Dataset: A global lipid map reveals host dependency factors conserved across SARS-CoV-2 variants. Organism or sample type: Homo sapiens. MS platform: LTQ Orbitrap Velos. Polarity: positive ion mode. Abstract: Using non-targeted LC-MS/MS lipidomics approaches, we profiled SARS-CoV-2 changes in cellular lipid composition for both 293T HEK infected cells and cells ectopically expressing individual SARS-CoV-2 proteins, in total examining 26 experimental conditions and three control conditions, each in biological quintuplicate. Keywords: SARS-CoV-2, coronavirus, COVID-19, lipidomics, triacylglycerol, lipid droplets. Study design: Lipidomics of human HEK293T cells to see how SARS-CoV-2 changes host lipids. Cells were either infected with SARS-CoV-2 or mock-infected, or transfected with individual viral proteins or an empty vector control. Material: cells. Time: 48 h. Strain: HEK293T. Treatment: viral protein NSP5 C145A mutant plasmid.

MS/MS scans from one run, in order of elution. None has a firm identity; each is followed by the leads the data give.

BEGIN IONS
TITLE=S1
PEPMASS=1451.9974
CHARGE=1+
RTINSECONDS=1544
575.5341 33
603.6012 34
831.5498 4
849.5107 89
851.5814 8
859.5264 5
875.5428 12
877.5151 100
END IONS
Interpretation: Tentative composition C79H146NaO17P2+. A better scan would help confirm this. Some main peaks are unassigned, so the spectrum may be mixed.

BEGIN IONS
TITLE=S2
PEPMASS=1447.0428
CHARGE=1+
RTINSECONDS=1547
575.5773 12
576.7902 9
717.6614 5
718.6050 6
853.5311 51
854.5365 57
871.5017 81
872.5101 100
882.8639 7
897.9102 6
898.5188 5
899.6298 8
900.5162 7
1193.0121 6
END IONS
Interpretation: Tentative composition C79H150NO17P2+. Some main peaks are unassigned, so the spectrum may be mixed.

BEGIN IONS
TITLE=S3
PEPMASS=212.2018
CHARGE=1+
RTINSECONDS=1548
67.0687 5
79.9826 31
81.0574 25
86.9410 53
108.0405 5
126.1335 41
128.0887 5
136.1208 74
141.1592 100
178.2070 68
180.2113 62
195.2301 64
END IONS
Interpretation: Tentative composition C13H26NO+. A better scan would help confirm this. Some main peaks are unassigned, so the spectrum may be mixed.

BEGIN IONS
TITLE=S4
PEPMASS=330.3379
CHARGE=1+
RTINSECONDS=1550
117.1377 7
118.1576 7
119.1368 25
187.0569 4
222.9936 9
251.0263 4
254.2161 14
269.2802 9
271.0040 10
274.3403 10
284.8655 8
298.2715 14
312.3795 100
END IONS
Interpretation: Tentative composition C20H44NO2+. Some main peaks are unassigned, so the spectrum may be mixed.

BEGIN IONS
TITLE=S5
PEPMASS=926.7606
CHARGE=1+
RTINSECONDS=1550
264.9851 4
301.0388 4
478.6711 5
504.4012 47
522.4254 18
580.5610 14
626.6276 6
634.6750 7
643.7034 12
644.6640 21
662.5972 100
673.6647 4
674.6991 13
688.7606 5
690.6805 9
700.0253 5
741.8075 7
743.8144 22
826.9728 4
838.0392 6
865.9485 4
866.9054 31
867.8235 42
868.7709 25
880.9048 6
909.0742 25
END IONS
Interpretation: Tentative composition C54H105NO8P+. Another ion of the same compound would help confirm this.

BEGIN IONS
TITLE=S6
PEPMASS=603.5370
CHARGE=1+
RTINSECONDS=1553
93.0703 20 C7H9+
95.0860 100 C7H11+
97.0654 5 C6H9O+
97.1016 65 C7H13+
107.0860 21 C8H11+
109.1017 62 C8H13+
111.0809 6 C7H11O+
111.1174 30 C8H15+
113.0967 6 C7H13O+
121.1018 58 C9H13+
123.1174 24 C9H15+
125.1331 5 C9H17+
135.1176 58 C10H15+
137.1332 10 C10H17+
149.1333 30 C11H17+
151.1490 11 C11H19+
153.1281 6 C10H17O+
163.1490 13 C12H19+
165.1647 10 C12H21+
177.1647 6 C13H21+
191.1804 4 C14H23+
247.2433 25 C18H31+
265.2540 54 C18H33O+
603.5377 93 C39H71O4+ precursor
END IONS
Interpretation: Likely formula C39H72O5 ([M+H-H2O]+, ion C39H71O4+). Confidence 0.87.

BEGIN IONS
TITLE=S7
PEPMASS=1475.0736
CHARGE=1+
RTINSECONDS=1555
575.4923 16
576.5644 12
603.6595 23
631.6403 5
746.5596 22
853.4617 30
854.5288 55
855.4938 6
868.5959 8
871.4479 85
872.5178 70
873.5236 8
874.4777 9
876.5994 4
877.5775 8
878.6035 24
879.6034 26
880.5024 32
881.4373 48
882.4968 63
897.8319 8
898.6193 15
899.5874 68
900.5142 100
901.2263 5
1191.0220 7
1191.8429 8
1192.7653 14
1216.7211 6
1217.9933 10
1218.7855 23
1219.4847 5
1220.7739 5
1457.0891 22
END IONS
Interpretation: Tentative composition C81H154NO17P2+. A better scan would help confirm this. Some main peaks are unassigned, so the spectrum may be mixed.

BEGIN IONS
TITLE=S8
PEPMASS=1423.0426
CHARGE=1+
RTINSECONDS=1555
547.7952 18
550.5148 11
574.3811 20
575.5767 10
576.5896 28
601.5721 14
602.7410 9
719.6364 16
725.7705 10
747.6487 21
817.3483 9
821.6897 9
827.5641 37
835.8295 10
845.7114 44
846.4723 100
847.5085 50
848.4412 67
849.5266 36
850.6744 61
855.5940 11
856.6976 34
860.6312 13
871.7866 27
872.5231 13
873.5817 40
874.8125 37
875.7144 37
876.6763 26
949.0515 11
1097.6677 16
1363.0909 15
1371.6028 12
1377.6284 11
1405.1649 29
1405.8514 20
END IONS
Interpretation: Tentative composition C77H150NO17P2+. Some main peaks are unassigned, so the spectrum may be mixed.

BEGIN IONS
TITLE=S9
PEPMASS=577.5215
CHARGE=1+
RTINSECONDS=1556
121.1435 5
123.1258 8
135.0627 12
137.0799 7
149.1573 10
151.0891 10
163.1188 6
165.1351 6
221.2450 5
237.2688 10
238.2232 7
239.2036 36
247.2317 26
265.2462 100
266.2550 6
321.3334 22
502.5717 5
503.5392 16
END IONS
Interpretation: Ion formula C37H69O4+; adduct and structure open. A better scan would help confirm this. Some main peaks are unassigned, so the spectrum may be mixed.

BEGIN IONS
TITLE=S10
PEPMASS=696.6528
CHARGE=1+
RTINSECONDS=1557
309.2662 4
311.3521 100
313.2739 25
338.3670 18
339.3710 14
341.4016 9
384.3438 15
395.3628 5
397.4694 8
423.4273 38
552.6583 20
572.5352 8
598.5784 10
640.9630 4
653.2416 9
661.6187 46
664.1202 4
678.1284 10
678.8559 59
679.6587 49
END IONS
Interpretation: Ion formula C43H86NO5+; adduct and structure open.

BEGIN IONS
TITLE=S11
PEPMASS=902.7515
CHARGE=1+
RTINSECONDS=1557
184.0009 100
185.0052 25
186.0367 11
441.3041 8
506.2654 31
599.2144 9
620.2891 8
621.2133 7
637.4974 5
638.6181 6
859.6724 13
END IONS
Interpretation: A weak lead: PC 44:1, C52H102NO8P, [M+H]+. The selected precursor is its M+2 isotope peak. Confidence 0.64.

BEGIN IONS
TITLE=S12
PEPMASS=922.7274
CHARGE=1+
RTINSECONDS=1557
146.9825 100 C2H5NaO4P+
467.2557 6 C23H41NaO6P+
717.6789 45
739.6611 75
863.6542 29 C49H93NaO8P+ loss of C3H9N
922.7283 13 C52H102NNaO8P+ precursor
END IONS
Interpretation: Likely the lipid PC 44:1 (C52H102NO8P, [M+Na]+). Another ion of the same compound would help confirm this. Confidence 0.74.

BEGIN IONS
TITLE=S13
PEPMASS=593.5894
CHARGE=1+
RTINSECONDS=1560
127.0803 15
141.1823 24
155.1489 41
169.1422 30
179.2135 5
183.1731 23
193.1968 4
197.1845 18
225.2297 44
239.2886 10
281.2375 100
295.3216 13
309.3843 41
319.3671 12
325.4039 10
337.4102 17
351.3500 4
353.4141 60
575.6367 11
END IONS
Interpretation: Tentative composition C39H77O3+. Another ion of the same compound would help confirm this. Some main peaks are unassigned, so the spectrum may be mixed.

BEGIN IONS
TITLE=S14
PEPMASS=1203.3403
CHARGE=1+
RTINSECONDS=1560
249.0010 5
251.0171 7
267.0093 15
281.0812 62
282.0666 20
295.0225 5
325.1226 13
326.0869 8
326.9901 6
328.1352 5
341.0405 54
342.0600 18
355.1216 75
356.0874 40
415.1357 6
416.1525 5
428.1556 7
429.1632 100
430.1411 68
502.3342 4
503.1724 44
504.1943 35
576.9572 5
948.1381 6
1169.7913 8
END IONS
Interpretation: Likely siloxane background ion. A better scan would help confirm this. Confidence 0.93.

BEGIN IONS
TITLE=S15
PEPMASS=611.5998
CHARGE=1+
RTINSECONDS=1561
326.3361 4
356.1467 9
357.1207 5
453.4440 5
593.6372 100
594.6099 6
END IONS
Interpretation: Ion formula C39H79O4+; adduct and structure open. A better scan would help confirm this. Some main peaks are unassigned, so the spectrum may be mixed.
